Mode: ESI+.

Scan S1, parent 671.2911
671.287,100 [C30H48NaO15+ (precursor)]
155.070,17
173.081,5 [C8H13O4+]
217.107,4
111.044,4 [C6H7O2+]
208.101,2
156.073,2
83.050,2 [C5H7O+]
89.060,2 [C4H9O2+]
129.055,1 [C6H9O3+]
Which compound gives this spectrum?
Ion C30H48NaO15+, likely [M+Na]+ of C30H48O15; structure open. Likely class: Carboxylic acids and derivatives. This ion alone may not settle the call. Retention 333 s.

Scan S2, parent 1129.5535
155.070,100
173.081,34 [C8H13O4+]
217.107,28 [C10H17O5+]
111.044,14 [C6H7O2+]
89.060,12 [C4H9O2+]
433.206,11 [C20H33O10+]
261.133,11 [C12H21O6+]
83.050,8 [C5H7O+]
129.055,7 [C6H9O3+]
389.180,7 [C18H29O9+]
Best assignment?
Ion formula probably C52H89O26+. This ion alone may not settle the call. Retention 330 s.

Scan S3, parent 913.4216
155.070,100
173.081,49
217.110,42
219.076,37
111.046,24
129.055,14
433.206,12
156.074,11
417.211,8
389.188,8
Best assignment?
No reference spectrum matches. Formula: undetermined. Fragments with one fitting formula: 111.046 C6H7O2+. Retention 342 s.

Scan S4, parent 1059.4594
1059.460,100 [C48H76NaO24+ (precursor)]
155.070,2
601.249,1
627.258,1 [C28H44NaO14+]
173.081,1 [C8H13O4+]
671.284,1 [C30H48NaO15+]
817.344,1
156.074,1
887.386,1
697.303,1
Which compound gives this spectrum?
Ion C48H76NaO24+, likely [M+Na]+ of C48H76O24; structure open. This ion alone may not settle the call. Retention 353 s.

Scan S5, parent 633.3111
155.070,100
173.081,61 [C8H13O4+]
217.107,35 [C10H17O5+]
111.044,25 [C6H7O2+]
633.311,17 [C30H49O14+ (precursor)]
129.055,15 [C6H9O3+]
156.073,10
389.180,10 [C18H29O9+]
83.050,9 [C5H7O+]
101.060,7 [C5H9O2+]
Best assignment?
Ion formula probably C30H49O14+. Retention 325 s.

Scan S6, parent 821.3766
155.070,100
173.081,35 [C8H13O4+]
217.107,33 [C10H17O5+]
111.044,14 [C6H7O2+]
821.379,12 [C38H61O19+ (precursor)]
389.180,11 [C18H29O9+]
433.206,11 [C20H33O10+]
156.073,8
83.050,6 [C5H7O+]
129.055,6 [C6H9O3+]
What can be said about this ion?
Ion formula probably C38H61O19+. Retention 340 s.
Chance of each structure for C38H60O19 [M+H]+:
O=C1CCCCC(=O)OCCOCCOC(=O)CCCCC(=O)OCCOC(=O)CCCCC(=O)OCCOCCOC(=O)CCCCC(=O)OCCOCCO1 (in silico) 18%
something else 82%

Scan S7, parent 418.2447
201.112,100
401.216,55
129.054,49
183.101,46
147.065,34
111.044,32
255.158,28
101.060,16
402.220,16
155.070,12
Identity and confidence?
Reads as magnesium adduct ion (MgC17H38N4O4S+). Retention 320 s.

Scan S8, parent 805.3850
155.070,100
173.081,57 [C8H13O4+]
217.107,35 [C10H17O5+]
111.044,23 [C6H7O2+]
129.055,15 [C6H9O3+]
389.180,12 [C18H29O9+]
805.383,11 [C38H61O18+ (precursor)]
156.073,9
83.050,8 [C5H7O+]
345.154,7 [C16H25O8+]
What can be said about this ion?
Ion C38H61O18+, likely [M+H]+ of C38H60O18; structure open. Retention 351 s.

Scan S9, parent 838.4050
155.070,100
217.107,36 [C10H17O5+]
173.081,36 [C8H13O4+]
821.379,24 [C38H61O19+ (loss of NH3)]
111.044,14 [C6H7O2+]
270.315,14 [C18H40N+]
433.206,13 [C20H33O10+]
822.382,13 [C37H60NO19+ (loss of CH4)]
389.180,11 [C18H29O9+]
156.073,8
Which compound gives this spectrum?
Ion C38H64NO19+, likely [M+NH4]+ of C38H60O19; structure open. Retention 339 s.

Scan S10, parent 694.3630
155.070,100
173.081,52 [C8H13O4+]
217.107,38 [C10H17O5+]
111.044,24 [C6H7O2+]
677.337,20 [C32H53O15+ (loss of NH3)]
129.055,13 [C6H9O3+]
633.311,11 [C30H49O14+ (loss of C2H7NO)]
649.306,10 [C30H49O15+ (loss of C2H7N)]
156.076,9
389.180,9 [C18H29O9+]
Which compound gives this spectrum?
Ion formula probably C32H56NO15+. Retention 318 s.

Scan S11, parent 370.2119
123.080,100 [C8H11O+]
192.076,71 [C9H10N3O2+]
268.263,29
314.149,21 [C17H20N3O3+ (loss of C4H8)]
297.123,15 [C17H17N2O3+ (loss of C4H11N)]
124.084,10
193.080,8
149.071,5 [C8H9N2O+]
315.152,5
298.126,3
What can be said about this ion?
Ion C21H28N3O3+, likely [M+H]+ of C21H27N3O3; structure open. Retention 324 s.

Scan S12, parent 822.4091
155.070,100
173.081,53 [C8H13O4+]
217.107,37 [C10H17O5+]
805.384,26 [C38H61O18+ (loss of NH3)]
111.044,20 [C6H7O2+]
389.180,14 [C18H29O9+]
806.387,13 [C37H60NO18+ (loss of CH4)]
129.055,10 [C6H9O3+]
156.073,10
433.207,7 [C20H33O10+]
Identity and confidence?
Ion formula probably C38H64NO18+. This ion alone may not settle the call. Retention 352 s.

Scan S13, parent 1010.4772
155.070,100
173.081,46 [C8H13O4+]
217.107,36 [C10H17O5+]
993.452,19 [C46H73O23+ (loss of NH3)]
389.180,17 [C18H29O9+]
111.044,13 [C6H7O2+]
994.455,13 [C45H72NO23+ (loss of CH4)]
156.073,8
433.206,7 [C20H33O10+]
605.279,6 [C28H45O14+]
Which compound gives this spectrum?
Ion formula probably C46H76NO23+. Retention 357 s.

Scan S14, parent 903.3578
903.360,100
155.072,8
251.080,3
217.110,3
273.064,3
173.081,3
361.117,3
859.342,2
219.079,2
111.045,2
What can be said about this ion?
Ion formula probably C40H64KO20+. This ion alone may not settle the call. Retention 332 s.

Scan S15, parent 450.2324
155.070,100
433.206,65 [C20H33O10+ (loss of NH3)]
173.081,20 [C8H13O4+]
434.209,19
217.107,16 [C10H17O5+]
111.044,11 [C6H7O2+]
251.080,10
389.180,9 [C18H29O9+ (loss of C2H7NO)]
156.073,8
430.167,7
Identity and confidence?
[M+NH4]+ of C20H32O10, probably 1,4,7,14,17,20-hexaoxacyclohexacosane-8,13,21,26-tetrone, O=C1CCCCC(=O)OCCOCCOC(=O)CCCCC(=O)OCCOCCO1. Likely class: Carboxylic acids and derivatives. Retention 343 s.
Chance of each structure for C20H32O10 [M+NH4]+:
1,4,7,14,17,20-hexaoxacyclohexacosane-8,13,21,26-tetrone, O=C1CCCCC(=O)OCCOCCOC(=O)CCCCC(=O)OCCOCCO1 73%
something else 27%

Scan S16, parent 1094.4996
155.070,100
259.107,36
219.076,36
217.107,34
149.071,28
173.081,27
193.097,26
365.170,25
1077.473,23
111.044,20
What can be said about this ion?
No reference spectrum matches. Formula: undetermined. Mass differences fit NH3 to 1077.473. Retention 336 s.

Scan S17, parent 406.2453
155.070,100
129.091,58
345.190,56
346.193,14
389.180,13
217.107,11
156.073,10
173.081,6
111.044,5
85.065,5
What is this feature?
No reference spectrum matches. Candidate ion formulas, none certain: C19H36NO8+, score 0.10. Retention 343 s.

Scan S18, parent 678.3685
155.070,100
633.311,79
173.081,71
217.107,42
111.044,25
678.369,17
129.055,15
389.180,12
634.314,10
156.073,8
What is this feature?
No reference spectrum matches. Candidate ion formulas, none certain: C32H56NO14+, score 0.18. Mass differences fit C2H7N to 633.311. Retention 319 s.

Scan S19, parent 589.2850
155.070,100
173.081,84 [C8H13O4+]
217.107,38 [C10H17O5+]
111.044,33 [C6H7O2+]
589.284,20 [C28H45O13+ (precursor)]
129.055,19 [C6H9O3+]
389.180,16 [C18H29O9+]
101.060,12 [C5H9O2+]
83.050,10 [C5H7O+]
156.073,9
Which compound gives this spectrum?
Ion formula probably C28H45O13+. Retention 319 s.

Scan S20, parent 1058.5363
155.070,100
173.081,34 [C8H13O4+]
217.107,28 [C10H17O5+]
111.044,14 [C6H7O2+]
261.133,9 [C12H21O6+]
433.206,8 [C20H33O10+]
389.180,8 [C18H29O9+]
1041.508,7 [C48H81O24+ (loss of NH3)]
156.073,7
89.060,7 [C4H9O2+]
Annotation?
Ion formula probably C48H84NO24+. Retention 329 s.

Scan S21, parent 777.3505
155.070,100
173.081,58 [C8H13O4+]
217.107,31 [C10H17O5+]
389.180,21 [C18H29O9+]
111.044,16 [C6H7O2+]
777.352,12 [C36H57O18+ (precursor)]
156.073,9
83.050,7 [C5H7O+]
345.154,7 [C16H25O8+]
129.055,6 [C6H9O3+]
Which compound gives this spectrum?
Ion formula probably C36H57O18+. This ion alone may not settle the call. Retention 328 s.

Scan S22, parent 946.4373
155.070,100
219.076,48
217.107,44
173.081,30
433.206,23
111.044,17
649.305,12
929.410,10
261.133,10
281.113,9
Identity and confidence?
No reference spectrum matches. Formula: undetermined. Mass differences fit NH3 to 929.410. Retention 322 s.

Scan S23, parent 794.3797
155.070,100
173.081,56 [C8H13O4+]
217.107,33 [C10H17O5+]
777.352,32 [C36H57O18+ (loss of NH3)]
389.180,22 [C18H29O9+]
778.355,16 [C35H56NO18+ (loss of CH4)]
111.044,14 [C6H7O2+]
156.073,9
129.055,7 [C6H9O3+]
345.153,7 [C16H25O8+]
What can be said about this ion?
Ion formula probably C36H60NO18+. Retention 332 s.

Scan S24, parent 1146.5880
155.070,100
173.081,35 [C8H13O4+]
217.107,30 [C10H17O5+]
111.044,14 [C6H7O2+]
89.060,11 [C4H9O2+]
261.133,11 [C12H21O6+]
433.206,9
389.180,8 [C18H29O9+]
156.073,8
83.050,7 [C5H7O+]
Annotation?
Ion formula probably C52H92NO26+. This ion alone may not settle the call. Retention 326 s.

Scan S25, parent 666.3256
155.070,100
649.305,32 [C30H49O15+ (loss of NH3)]
217.107,31 [C10H17O5+]
173.081,26 [C8H13O4+]
103.076,20 [C5H11O2+]
111.044,16 [C6H7O2+]
650.309,13
156.073,9
129.055,7 [C6H9O3+]
83.050,6 [C5H7O+]
Which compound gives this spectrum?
Ion C30H52NO15+, likely [M+NH4]+ of C30H48O15; structure open. This scan alone may not settle the call. Retention 356 s.
Chance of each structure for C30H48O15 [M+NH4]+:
O=C1CCCCC(=O)OCCOCCOC(=O)CCCCC(=O)OCCOCCOC(=O)CCCCC(=O)OCCOCCO1 (in silico) 15%
something else 85%

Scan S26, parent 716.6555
155.070,100
103.076,37 [C5H11O2+]
173.081,33 [C8H13O4+]
217.107,30
111.044,28 [C6H7O2+]
149.073,21
89.061,21
219.076,16
156.076,13
268.982,12
Identity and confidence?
Ion formula probably C46H86NO4+. This spectrum alone may not be enough to confirm it. Retention 335 s.
Chance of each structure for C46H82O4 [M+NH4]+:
CCCCCCCCCCCCCCCC(=O)OC(CO)COC1CCC2(C)C(=CCC3C2CCC2(C)C(C(C)CCCC(C)C)CCC32)C1 20%
something else 80%

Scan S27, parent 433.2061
155.070,100
433.206,35 [C20H33O10+ (precursor)]
173.081,23 [C8H13O4+]
217.107,17 [C10H17O5+]
111.044,16 [C6H7O2+]
156.073,10
389.180,8 [C18H29O9+ (loss of C2H4O)]
83.050,7 [C5H7O+]
129.055,4 [C6H9O3+]
127.075,4 [C7H11O2+]
Best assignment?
[M+H]+ of C20H32O10; best candidate, uncertain: 1,4,7,14,17,20-hexaoxacyclohexacosane-8,13,21,26-tetrone, O=C1CCCCC(=O)OCCOCCOC(=O)CCCCC(=O)OCCOCCO1. Likely class: Carboxylic acids and derivatives. Retention 325 s.
Chance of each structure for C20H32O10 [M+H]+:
1,4,7,14,17,20-hexaoxacyclohexacosane-8,13,21,26-tetrone, O=C1CCCCC(=O)OCCOCCOC(=O)CCCCC(=O)OCCOCCO1 67%
something else 33%

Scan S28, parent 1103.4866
1103.487,100 [C52H79O25+ (precursor)]
155.070,1
887.383,1
671.287,1 [C32H47O15+]
Which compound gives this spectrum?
Ion formula probably C52H79O25+. This scan alone may not settle the call. Retention 355 s.
Chance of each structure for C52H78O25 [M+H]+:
COCC1OC(OC2C(COCc3ccccc3)OC(C)C(OC)C2OC)C(OC)C(OC)C1OC1OC(CO)C(OC2OC(CO)C(OC3OC4COC(c5ccccc5)OC4C(O)C3O)C(O)C2O)C(OC)C1OC 11%
something else 89%

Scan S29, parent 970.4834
155.070,100
173.081,26 [C8H13O4+]
217.107,25 [C10H17O5+]
111.044,13 [C6H7O2+]
909.431,12 [C42H69O21+ (loss of C2H7NO)]
433.206,11 [C20H33O10+]
261.133,9 [C12H21O6+]
156.073,8
910.434,7 [C41H68NO21+ (loss of C3H8O)]
389.180,7 [C18H29O9+]
Annotation?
Ion formula probably C44H76NO22+. Retention 336 s.

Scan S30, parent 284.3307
284.331,100 [C19H42N+ (precursor)]
186.221,31 [C12H28N+ (loss of C7H14)]
187.225,5
102.128,2 [C6H16N+]
172.206,1
85.102,1
184.205,1
Which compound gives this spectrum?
Ion formula probably C19H42N+. Retention 342 s.

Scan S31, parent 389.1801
155.070,100
149.023,64 [C8H5O3+]
389.180,38 [C18H29O9+ (precursor)]
173.081,33 [C8H13O4+]
217.107,19 [C10H17O5+]
111.044,15 [C6H7O2+]
156.073,10
129.055,8 [C6H9O3+]
83.050,8 [C5H7O+]
167.034,7 [C8H7O4+]
What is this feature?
[M+H]+ of C18H28O9; best candidate, uncertain: 1,4,7,14,17-pentaoxacyclotricosane-8,13,18,23-tetrone, O=C1CCCCC(=O)OCCOC(=O)CCCCC(=O)OCCOCCO1. Retention 342 s.
Chance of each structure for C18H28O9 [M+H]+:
1,4,7,14,17-pentaoxacyclotricosane-8,13,18,23-tetrone, O=C1CCCCC(=O)OCCOC(=O)CCCCC(=O)OCCOCCO1 65%
something else 35%

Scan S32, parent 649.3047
155.070,100
217.107,33 [C10H17O5+]
173.081,32 [C8H13O4+]
111.044,17 [C6H7O2+]
649.305,16 [C30H49O15+ (precursor)]
156.073,9
633.311,8
129.055,8 [C6H9O3+]
83.050,7 [C5H7O+]
389.179,5 [C18H29O9+]
Annotation?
Ion formula probably C30H49O15+. Retention 336 s.
Chance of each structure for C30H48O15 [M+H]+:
O=C1CCCCC(=O)OCCOCCOC(=O)CCCCC(=O)OCCOCCOC(=O)CCCCC(=O)OCCOCCO1 (in silico) 22%
something else 78%

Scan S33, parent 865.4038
155.070,100
217.107,30 [C10H17O5+]
173.081,28 [C8H13O4+]
111.044,14 [C6H7O2+]
865.405,11 [C40H65O20+ (precursor)]
433.206,9 [C20H33O10+]
156.073,8
389.180,8 [C18H29O9+]
129.055,7 [C6H9O3+]
83.050,6 [C5H7O+]
Best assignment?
Ion C40H65O20+, likely [M+H]+ of C40H64O20; structure open. Retention 356 s.
Chance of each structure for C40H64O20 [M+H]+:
O=C1CCCCC(=O)OCCOCCOC(=O)CCCCC(=O)OCCOCCOC(=O)CCCCC(=O)OCCOCCOC(=O)CCCCC(=O)OCCOCCO1 (in silico) 20%
something else 80%

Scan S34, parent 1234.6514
155.070,100
173.081,34 [C8H13O4+]
217.107,30 [C10H17O5+]
371.232,16
193.097,16
315.169,15
111.044,14 [C6H7O2+]
89.060,13 [C4H9O2+]
123.080,12 [C8H11O+]
261.133,12 [C12H21O6+]
What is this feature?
Ion formula probably C56H100NO28+. This ion alone may not settle the call. Retention 330 s.

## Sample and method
Source: Homo sapiens
Mass spectrometer: Q Exactive
Study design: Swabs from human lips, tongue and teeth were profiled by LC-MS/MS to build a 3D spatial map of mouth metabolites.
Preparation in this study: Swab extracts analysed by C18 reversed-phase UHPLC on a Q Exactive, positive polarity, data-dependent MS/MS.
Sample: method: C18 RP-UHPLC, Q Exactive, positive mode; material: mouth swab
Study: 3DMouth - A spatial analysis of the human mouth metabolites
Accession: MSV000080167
